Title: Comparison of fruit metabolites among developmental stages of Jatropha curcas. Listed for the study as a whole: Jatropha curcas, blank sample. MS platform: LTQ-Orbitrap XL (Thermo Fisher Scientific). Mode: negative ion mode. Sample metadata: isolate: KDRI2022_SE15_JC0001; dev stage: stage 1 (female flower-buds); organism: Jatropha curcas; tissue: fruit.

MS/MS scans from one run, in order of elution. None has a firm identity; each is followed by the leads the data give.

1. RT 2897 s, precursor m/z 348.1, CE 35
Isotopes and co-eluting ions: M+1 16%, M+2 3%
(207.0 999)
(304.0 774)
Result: [M-H]- of C16H19N3O4S; a weak lead is Ampicillin, CC1(C)SC2C(NC(=O)C(N)c3ccccc3)C(=O)N2C1C(=O)O or something close to it. A better scan would help confirm this. Estimated probability 0.56.
Possible structures for C16H19N3O4S [M-H]- (probability): Ampicillin, CC1(C)SC2C(NC(=O)C(N)c3ccccc3)C(=O)N2C1C(=O)O (56%) | CC1(C)SC2CN(NC(=O)Cc3ccccc3)C(=O)N2C1C(=O)O (6%) | Penicillin T, CC1(C)SC2C(NC(=O)Cc3ccc(N)cc3)C(=O)N2C1C(=O)O (6%) | cephradine, CC1=C(C(=O)O)N2C(=O)C(NC(=O)C(N)C3=CCC=CC3)C2SC1 (4%) | none of these (28%)

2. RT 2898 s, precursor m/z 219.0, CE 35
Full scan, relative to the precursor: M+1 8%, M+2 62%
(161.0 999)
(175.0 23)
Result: Best ion formula, uncertain: C8H5Cl2O3-.

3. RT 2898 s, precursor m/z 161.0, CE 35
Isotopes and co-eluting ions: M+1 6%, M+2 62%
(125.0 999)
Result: Best ion formula, uncertain: C6H3Cl2O-. Possibly formed in the source.

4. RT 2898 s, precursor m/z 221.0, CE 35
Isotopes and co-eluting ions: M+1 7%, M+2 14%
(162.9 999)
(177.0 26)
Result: Reads as inorganic or metal-containing ion. A better scan would help confirm this. Estimated probability 0.78.

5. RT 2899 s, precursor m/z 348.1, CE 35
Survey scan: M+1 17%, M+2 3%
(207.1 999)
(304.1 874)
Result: Best ion formula, uncertain: C16H18N3O4S-. A better scan would help confirm this.

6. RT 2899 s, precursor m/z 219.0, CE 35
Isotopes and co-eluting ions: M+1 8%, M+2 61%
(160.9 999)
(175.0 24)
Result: Best ion formula, uncertain: C8H5Cl2O3-.

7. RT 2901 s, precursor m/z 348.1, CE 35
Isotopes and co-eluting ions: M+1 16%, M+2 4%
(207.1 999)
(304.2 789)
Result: Best ion formula, uncertain: C16H18N3O4S-. A better scan would help confirm this.

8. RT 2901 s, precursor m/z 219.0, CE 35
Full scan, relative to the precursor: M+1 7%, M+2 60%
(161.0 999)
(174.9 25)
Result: Best ion formula, uncertain: C8H5Cl2O3-. A better scan would help confirm this.

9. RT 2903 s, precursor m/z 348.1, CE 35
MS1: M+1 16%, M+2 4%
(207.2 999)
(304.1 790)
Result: Best ion formula, uncertain: C16H18N3O4S-. A better scan would help confirm this.

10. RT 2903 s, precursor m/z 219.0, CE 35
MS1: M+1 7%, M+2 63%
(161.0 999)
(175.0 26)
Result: Best ion formula, uncertain: C8H5Cl2O3-.

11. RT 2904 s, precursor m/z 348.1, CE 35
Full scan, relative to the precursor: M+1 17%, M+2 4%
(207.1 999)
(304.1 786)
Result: [M-H]- of C16H19N3O4S; a weak lead is Ampicillin, CC1(C)SC2C(NC(=O)C(N)c3ccccc3)C(=O)N2C1C(=O)O or something close to it. A better scan would help confirm this. Estimated probability 0.56.
Possible structures for C16H19N3O4S [M-H]- (probability): Ampicillin, CC1(C)SC2C(NC(=O)C(N)c3ccccc3)C(=O)N2C1C(=O)O (56%) | CC1(C)SC2CN(NC(=O)Cc3ccccc3)C(=O)N2C1C(=O)O (6%) | Penicillin T, CC1(C)SC2C(NC(=O)Cc3ccc(N)cc3)C(=O)N2C1C(=O)O (6%) | cephradine, CC1=C(C(=O)O)N2C(=O)C(NC(=O)C(N)C3=CCC=CC3)C2SC1 (4%) | none of these (28%)

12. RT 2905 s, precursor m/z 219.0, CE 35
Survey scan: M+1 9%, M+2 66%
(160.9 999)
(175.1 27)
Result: Best ion formula, uncertain: C8H5Cl2O3-.

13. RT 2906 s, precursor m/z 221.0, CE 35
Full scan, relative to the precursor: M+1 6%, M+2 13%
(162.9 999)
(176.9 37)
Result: Best ion formula, uncertain: C8H5Cl2O3-. What was isolated is the M+2 isotope of that ion.

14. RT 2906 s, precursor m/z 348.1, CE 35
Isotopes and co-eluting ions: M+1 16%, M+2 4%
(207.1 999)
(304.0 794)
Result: [M-H]- of C16H19N3O4S; a weak lead is Ampicillin, CC1(C)SC2C(NC(=O)C(N)c3ccccc3)C(=O)N2C1C(=O)O or something close to it. A better scan would help confirm this. Estimated probability 0.68.
Possible structures for C16H19N3O4S [M-H]- (probability): Ampicillin, CC1(C)SC2C(NC(=O)C(N)c3ccccc3)C(=O)N2C1C(=O)O (68%) | Penicillin T, CC1(C)SC2C(NC(=O)Cc3ccc(N)cc3)C(=O)N2C1C(=O)O (3%) | none of these (29%)

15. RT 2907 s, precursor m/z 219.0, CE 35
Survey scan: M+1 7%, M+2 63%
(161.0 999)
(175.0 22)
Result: [M-H]- of C8H6Cl2O3; a weak lead is 2,4-Dichlorophenoxyacetic acid, O=C(O)COc1ccc(Cl)cc1Cl or something close to it. Estimated probability 0.66.
Possible structures for C8H6Cl2O3 [M-H]- (probability): 2,4-Dichlorophenoxyacetic acid, O=C(O)COc1ccc(Cl)cc1Cl (28%) | none of these (72%)

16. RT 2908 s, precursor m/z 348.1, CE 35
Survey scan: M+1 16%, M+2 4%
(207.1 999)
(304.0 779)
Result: Best ion formula, uncertain: C16H18N3O4S-. A better scan would help confirm this.

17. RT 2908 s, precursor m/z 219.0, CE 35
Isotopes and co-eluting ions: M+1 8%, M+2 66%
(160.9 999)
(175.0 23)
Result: Best ion formula, uncertain: C8H5Cl2O3-.

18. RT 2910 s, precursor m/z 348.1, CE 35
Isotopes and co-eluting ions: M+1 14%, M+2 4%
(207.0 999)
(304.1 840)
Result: Best ion formula, uncertain: C16H18N3O4S-. A better scan would help confirm this.

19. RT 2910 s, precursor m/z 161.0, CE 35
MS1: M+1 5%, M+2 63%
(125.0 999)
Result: Ion formula C6H3Cl2O-; adduct and structure open. Possibly formed in the source.

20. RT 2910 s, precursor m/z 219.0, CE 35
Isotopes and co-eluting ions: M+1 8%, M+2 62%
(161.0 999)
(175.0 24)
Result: Best ion formula, uncertain: C8H5Cl2O3-. A better scan would help confirm this.

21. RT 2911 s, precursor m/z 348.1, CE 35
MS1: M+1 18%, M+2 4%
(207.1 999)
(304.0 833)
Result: [M-H]- of C16H19N3O4S; a weak lead is Ampicillin, CC1(C)SC2C(NC(=O)C(N)c3ccccc3)C(=O)N2C1C(=O)O or something close to it. A better scan would help confirm this. Estimated probability 0.68.
Possible structures for C16H19N3O4S [M-H]- (probability): Ampicillin, CC1(C)SC2C(NC(=O)C(N)c3ccccc3)C(=O)N2C1C(=O)O (68%) | Penicillin T, CC1(C)SC2C(NC(=O)Cc3ccc(N)cc3)C(=O)N2C1C(=O)O (3%) | none of these (29%)

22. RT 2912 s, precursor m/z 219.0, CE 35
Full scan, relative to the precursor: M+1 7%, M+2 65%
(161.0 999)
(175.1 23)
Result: Best ion formula, uncertain: C8H5Cl2O3-.

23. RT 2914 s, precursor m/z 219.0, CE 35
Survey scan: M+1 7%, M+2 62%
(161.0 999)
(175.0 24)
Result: Best ion formula, uncertain: C8H5Cl2O3-.

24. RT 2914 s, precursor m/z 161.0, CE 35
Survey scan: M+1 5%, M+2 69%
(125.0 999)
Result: Best ion formula, uncertain: C6H3Cl2O-. Possibly formed in the source.

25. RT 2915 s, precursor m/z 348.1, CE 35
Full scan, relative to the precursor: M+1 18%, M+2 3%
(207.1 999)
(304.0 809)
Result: [M-H]- of C16H19N3O4S; a weak lead is Ampicillin, CC1(C)SC2C(NC(=O)C(N)c3ccccc3)C(=O)N2C1C(=O)O or something close to it. A better scan would help confirm this. Estimated probability 0.68.
Possible structures for C16H19N3O4S [M-H]- (probability): Ampicillin, CC1(C)SC2C(NC(=O)C(N)c3ccccc3)C(=O)N2C1C(=O)O (68%) | Penicillin T, CC1(C)SC2C(NC(=O)Cc3ccc(N)cc3)C(=O)N2C1C(=O)O (3%) | none of these (29%)
